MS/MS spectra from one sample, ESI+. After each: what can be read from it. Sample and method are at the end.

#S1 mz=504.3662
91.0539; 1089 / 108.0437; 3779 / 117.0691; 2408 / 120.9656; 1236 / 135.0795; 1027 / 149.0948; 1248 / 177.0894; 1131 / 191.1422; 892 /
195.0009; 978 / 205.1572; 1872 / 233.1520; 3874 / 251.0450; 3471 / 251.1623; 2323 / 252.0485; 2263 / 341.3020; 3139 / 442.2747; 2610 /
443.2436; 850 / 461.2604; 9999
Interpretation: Fragments with one fitting formula: 117.0691 C9H9+, 91.0539 C7H7+. RT = 27.6 min

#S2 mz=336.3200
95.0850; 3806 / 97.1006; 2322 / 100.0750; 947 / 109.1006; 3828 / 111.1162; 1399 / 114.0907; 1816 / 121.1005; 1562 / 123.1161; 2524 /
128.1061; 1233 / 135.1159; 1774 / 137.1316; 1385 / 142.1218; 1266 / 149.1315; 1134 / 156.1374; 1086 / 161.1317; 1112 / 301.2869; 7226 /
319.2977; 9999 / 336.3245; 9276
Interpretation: Fragments with one fitting formula: 135.1159 C10H15+, 123.1161 C9H15+, 121.1005 C9H13+, 111.1162 C8H15+, 109.1006 C8H13+, 97.1006 C7H13+, 95.0850 C7H11+. RT = 26.1 min

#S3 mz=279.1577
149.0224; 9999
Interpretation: Likely formula C16H22O4 ([M+H]+, ion C16H23O4+). Class: Benzene and substituted derivatives. RT = 28.3 min.
Ranked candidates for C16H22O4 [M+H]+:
  Dibutyl phthalate, CCCCOC(=O)c1ccccc1C(=O)OCCCC (0.30)
  Diisobutyl phthalate, CC(C)COC(=O)c1ccccc1C(=O)OCC(C)C (0.07)
  MEHP, CCCCC(CC)COC(=O)c1ccccc1C(=O)O (0.05)
  something else (0.58)
Fragment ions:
  m/z 149.0224 C8H5O3+ (C8H18O lost)

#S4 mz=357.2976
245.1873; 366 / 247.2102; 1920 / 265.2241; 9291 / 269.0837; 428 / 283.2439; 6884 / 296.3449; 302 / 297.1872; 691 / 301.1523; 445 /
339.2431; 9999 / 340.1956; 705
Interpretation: The ion is C21H41O4+. This scan alone may not settle the call. Some main peaks are unassigned, so the spectrum may be mixed. RT = 27.4 min

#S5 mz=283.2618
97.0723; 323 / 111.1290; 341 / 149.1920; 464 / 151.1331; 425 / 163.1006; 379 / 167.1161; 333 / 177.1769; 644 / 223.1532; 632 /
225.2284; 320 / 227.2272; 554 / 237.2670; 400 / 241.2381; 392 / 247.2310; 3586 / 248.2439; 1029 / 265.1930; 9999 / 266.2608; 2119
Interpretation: Best ion formula, uncertain: C18H35O2+. Some main peaks are unassigned, so the spectrum may be mixed. RT = 26.3 min

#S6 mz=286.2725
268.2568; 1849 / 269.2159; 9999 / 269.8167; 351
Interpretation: Best ion formula, uncertain: C17H36NO2+. Some main peaks are unassigned, so the spectrum may be mixed. RT = 27.3 min

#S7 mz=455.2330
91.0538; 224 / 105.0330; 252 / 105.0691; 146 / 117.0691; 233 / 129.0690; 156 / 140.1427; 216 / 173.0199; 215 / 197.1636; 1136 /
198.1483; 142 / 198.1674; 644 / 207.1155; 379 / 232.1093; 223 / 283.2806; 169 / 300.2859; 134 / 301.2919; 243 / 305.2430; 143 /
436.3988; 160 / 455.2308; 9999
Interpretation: Fragments with one fitting formula: 140.1427 C9H18N+, 129.0690 C10H9+, 117.0691 C9H9+, 105.0691 C8H9+, 91.0538 C7H7+. Commonly read as 91.0538 (benzyl or tropylium), though other structures fit. RT = 27.2 min

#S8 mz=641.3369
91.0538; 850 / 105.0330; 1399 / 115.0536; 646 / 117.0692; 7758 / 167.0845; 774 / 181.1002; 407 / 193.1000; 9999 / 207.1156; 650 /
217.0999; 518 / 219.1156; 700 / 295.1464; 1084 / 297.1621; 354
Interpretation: Best ion formula, uncertain: C47H45O2+. RT = 28.3 min.
Ranked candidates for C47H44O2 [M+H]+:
  O=C(CC(CC(CC(CC(CC(=O)c1ccccc1)c1ccccc1)c1ccccc1)c1ccccc1)c1ccccc1)c1ccccc1 (in silico) (0.11)
  something else (0.89)
Fragment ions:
  m/z 295.1464 C23H19+
  m/z 219.1156 C17H15+
  m/z 217.0999 C17H13+
  m/z 207.1156 C16H15+
  m/z 193.1000 C15H13+
  m/z 181.1002 C14H13+
  m/z 167.0845 C13H11+
  m/z 117.0692 C9H9+
  m/z 115.0536 C9H7+
  m/z 105.0330 C7H5O+
  m/z 91.0538 C7H7+

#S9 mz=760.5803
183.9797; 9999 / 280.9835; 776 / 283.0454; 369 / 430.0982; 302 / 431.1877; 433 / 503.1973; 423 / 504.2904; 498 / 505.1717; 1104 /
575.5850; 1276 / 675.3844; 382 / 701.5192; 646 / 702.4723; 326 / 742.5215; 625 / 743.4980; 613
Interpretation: The ion is C42H83NO8P+. This scan alone may not settle the call. RT = 27.7 min

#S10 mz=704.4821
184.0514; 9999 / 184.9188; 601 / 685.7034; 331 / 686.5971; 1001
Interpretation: Tentative formulas, best first: C37H71NO9P+ (36% of fragment height). RT = 26.9 min

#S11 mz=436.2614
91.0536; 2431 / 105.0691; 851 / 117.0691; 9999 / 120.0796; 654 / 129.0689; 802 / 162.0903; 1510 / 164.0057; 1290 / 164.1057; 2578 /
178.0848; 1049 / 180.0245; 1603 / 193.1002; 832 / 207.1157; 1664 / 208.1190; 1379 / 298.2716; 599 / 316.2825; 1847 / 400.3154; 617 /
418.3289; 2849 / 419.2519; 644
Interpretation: Fragments with one fitting formula: 129.0689 C10H9+, 120.0796 C8H10N+, 117.0691 C9H9+, 105.0691 C8H9+, 91.0536 C7H7+. Commonly read as 91.0536 (benzyl or tropylium), though other structures fit. RT = 27.0 min

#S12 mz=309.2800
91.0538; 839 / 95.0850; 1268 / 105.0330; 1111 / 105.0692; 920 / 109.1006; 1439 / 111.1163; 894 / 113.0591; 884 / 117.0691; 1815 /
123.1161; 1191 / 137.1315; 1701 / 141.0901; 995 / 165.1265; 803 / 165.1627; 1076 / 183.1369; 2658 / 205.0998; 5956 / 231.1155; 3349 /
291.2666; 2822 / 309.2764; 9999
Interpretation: Best ion formula, uncertain: C20H37O2+. RT = 27.9 min.
Fragment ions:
  m/z 309.2764 C20H37O2+ precursor
  m/z 291.2666 C20H35O+ (H2O lost)
  m/z 183.1369 C11H19O2+ (C9H18 lost)
  m/z 165.1627 C12H21+ (C8H16O2 lost)
  m/z 165.1265 C11H17O+ (C9H20O lost)
  m/z 141.0901 C8H13O2+ (C12H24 lost)
  m/z 137.1315 C10H17+ (C10H20O2 lost)
  m/z 123.1161 C9H15+ (C11H22O2 lost)
  m/z 117.0691 C9H9+ (C11H28O2 lost)
  m/z 113.0591 C6H9O2+ (C14H28 lost)
  m/z 111.1163 C8H15+ (C12H22O2 lost)
  m/z 109.1006 C8H13+
  m/z 105.0692 C8H9+
  m/z 95.0850 C7H11+
  m/z 91.0538 C7H7+

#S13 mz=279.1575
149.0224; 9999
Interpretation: Likely formula C16H22O4 ([M+H]+, ion C16H23O4+). Class: Benzene and substituted derivatives. RT = 26.2 min.
Ranked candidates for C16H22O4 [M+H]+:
  Dibutyl phthalate, CCCCOC(=O)c1ccccc1C(=O)OCCCC (0.30)
  Diisobutyl phthalate, CC(C)COC(=O)c1ccccc1C(=O)OCC(C)C (0.07)
  MEHP, CCCCC(CC)COC(=O)c1ccccc1C(=O)O (0.05)
  something else (0.58)
Fragment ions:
  m/z 149.0224 C8H5O3+ (C8H18O lost)

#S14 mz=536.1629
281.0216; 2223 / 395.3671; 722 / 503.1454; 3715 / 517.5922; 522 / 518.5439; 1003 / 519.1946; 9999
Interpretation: Reads as siloxane background ion. This scan alone may not settle the call. RT = 28.3 min

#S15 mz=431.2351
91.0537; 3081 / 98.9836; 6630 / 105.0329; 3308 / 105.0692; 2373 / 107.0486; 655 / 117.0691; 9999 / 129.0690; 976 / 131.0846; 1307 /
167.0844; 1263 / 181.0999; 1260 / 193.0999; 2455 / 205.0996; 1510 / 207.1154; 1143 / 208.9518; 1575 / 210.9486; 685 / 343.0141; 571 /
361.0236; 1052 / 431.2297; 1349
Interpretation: Fragments with one fitting formula: 131.0846 C10H11+, 129.0690 C10H9+, 117.0691 C9H9+, 107.0486 C7H7O+, 105.0692 C8H9+, 91.0537 C7H7+. Commonly read as 91.0537 (benzyl or tropylium), though other structures fit. RT = 26.4 min

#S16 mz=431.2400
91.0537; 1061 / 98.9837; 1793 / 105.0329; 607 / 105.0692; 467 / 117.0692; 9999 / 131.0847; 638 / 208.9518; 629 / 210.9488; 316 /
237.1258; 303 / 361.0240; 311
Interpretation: Fragments with one fitting formula: 131.0847 C10H11+, 117.0692 C9H9+, 91.0537 C7H7+. RT = 27.5 min

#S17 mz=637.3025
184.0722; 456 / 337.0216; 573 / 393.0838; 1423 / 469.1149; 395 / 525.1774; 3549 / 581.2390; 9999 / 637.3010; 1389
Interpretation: Tentative formulas, best first: C29H49O15+ (93% of fragment height). The first would be C29H48O15 as [M+H]+. Under C29H49O15+: assigned ions: 581.2390 C25H41O15+, 525.1774 C21H33O15+, 393.0838 C11H21O15+, 337.0216 C7H13O15+. Neutral losses: C4H8 to 581.2390. RT = 26.9 min

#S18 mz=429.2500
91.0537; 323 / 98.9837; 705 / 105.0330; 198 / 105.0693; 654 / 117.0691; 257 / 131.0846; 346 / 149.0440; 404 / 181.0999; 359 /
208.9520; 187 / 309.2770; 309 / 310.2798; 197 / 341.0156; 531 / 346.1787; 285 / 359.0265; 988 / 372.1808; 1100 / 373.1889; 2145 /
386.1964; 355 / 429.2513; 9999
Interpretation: Best ion formula, uncertain: C28H33N2O2+. RT = 27.5 min.
Fragment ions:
  m/z 429.2513 C28H33N2O2+ precursor
  m/z 386.1964 C25H26N2O2+•
  m/z 373.1889 C24H25N2O2+ (C4H8 lost)
  m/z 372.1808 C24H24N2O2+•
  m/z 346.1787 C23H24NO2+ (C5H9N lost)
  m/z 181.0999 C14H13+
  m/z 131.0846 C10H11+
  m/z 117.0691 C9H9+
  m/z 105.0693 C8H9+
  m/z 105.0330 C7H5O+
  m/z 91.0537 C7H7+

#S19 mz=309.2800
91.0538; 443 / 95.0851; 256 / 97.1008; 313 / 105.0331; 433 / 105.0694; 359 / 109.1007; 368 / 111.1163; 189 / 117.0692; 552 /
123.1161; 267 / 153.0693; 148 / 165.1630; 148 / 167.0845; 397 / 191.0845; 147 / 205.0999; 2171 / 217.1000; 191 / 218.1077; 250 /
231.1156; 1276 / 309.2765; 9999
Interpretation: Best ion formula, uncertain: C20H37O2+. RT = 26.2 min

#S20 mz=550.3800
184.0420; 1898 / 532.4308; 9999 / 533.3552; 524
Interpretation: The ion is C28H57NO7P+. This scan alone may not settle the call. Some main peaks are unassigned, so the spectrum may be mixed. RT = 27.2 min

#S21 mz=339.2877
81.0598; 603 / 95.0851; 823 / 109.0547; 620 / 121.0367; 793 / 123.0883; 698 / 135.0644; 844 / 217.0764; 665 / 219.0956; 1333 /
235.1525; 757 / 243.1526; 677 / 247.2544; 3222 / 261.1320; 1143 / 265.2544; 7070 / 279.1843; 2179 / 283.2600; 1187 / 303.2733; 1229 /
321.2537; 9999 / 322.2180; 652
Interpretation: Best ion formula, uncertain: C21H39O3+. Some main peaks are unassigned, so the spectrum may be mixed. RT = 27.3 min

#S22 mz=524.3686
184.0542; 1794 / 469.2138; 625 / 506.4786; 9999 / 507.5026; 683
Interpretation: Best ion formula, uncertain: C26H55NO7P+. Some main peaks are unassigned, so the spectrum may be mixed. RT = 28.0 min

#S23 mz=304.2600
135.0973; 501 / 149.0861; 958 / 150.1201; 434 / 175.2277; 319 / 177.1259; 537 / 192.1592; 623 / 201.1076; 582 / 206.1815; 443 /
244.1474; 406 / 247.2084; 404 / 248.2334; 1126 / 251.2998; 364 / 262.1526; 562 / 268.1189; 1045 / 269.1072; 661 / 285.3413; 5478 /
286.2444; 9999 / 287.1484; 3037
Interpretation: Best ion formula, uncertain: C18H35NNaO+. Another ion of the same compound would help confirm this. Some main peaks are unassigned, so the spectrum may be mixed. RT = 26.8 min

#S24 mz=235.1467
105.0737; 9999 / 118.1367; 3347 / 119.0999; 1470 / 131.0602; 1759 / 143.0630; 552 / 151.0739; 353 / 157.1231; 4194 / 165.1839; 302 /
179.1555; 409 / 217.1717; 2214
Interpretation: The ion is C18H19+. This scan alone may not settle the call. Some main peaks are unassigned, so the spectrum may be mixed. RT = 27.4 min

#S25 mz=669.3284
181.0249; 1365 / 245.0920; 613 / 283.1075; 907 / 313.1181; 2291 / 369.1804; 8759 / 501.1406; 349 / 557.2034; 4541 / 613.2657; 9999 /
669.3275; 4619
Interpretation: Tentative formulas, best first: C34H55O9P2+ (100% of fragment height). Neutral losses: C4H8 to 613.2657. RT = 27.2 min

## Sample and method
Sample origin: Homo sapiens
MS platform: LTQ Orbitrap Velos
Extract: MPLEx chloroform/methanol, lipid phase
Method: lipidomics, positive mode, LC-MS/MS, LTQ Orbitrap Velos
Material: primary human airway epithelial cells
Treatment: icMERS-CoV infection
Time: 48 h
Data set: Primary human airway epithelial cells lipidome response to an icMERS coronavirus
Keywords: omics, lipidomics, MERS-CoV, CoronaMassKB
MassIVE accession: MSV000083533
